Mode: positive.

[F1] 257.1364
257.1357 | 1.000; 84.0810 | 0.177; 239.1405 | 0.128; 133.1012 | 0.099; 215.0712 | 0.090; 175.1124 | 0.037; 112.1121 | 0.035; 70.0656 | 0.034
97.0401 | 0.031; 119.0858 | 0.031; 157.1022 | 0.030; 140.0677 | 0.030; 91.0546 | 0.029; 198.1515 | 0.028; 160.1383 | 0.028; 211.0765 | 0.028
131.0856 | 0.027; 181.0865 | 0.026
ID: C16H18NO2+; most likely C16H18NO2 as [M]+. No structure assigned. The selected precursor is its M+1 isotope peak. Estimated probability 0.74. tR 156 s.

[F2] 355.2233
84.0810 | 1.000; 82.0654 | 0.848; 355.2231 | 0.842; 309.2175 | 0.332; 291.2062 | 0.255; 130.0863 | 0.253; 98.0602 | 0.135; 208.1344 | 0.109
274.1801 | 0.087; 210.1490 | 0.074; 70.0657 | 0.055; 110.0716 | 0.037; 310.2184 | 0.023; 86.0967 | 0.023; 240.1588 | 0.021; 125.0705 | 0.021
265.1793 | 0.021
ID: Tentative composition C18H31N2O5+. This scan alone may not settle the call. Estimated probability 0.75. tR 156 s.
Annotated peaks: 70.0657 C4H8N+; 82.0654 C5H8N+; 84.0810 C5H10N+; 98.0602 C5H8NO+; 130.0863 C6H12NO2+; 210.1490 C12H20NO2+; 274.1801 C17H24NO2+; 291.2062 C17H27N2O2+; 309.2175 C17H29N2O3+; 355.2231 C18H31N2O5+ precursor

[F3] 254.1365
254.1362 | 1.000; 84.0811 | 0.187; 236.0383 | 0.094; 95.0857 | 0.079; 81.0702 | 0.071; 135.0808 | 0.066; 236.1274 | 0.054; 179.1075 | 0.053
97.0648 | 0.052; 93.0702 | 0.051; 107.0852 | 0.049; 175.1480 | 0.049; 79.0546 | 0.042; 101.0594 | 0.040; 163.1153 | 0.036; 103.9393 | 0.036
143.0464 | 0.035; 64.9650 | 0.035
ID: C11H21NNaO4+; most likely C11H21NO4 as [M+Na]+. No structure assigned. Another ion of the same compound would help confirm this. Estimated probability 0.81. tR 157 s.
Annotated peaks: 79.0546 C6H7+; 81.0702 C6H9+; 84.0811 C5H10N+; 93.0702 C7H9+; 95.0857 C7H11+; 97.0648 C6H9O+; 101.0594 C5H9O2+; 107.0852 C8H11+; 135.0808 C9H11O+; 179.1075 C11H15O2+; 254.1362 C11H21NNaO4+ precursor

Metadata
Species: Mus musculus
Instrument: Q Exactive
Preparation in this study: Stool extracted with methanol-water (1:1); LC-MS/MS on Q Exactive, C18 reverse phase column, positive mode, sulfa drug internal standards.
Extract: methanol-water (1:1)
Strain: C57BL/6N
Treatment: MV
Sleep: ad libitum
Method: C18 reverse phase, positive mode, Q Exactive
Latitude and longitude as deposited: 42.06 N, 87.67 W
Material: stool
Time: post stress
Study: ONR Primary - Stool
Repository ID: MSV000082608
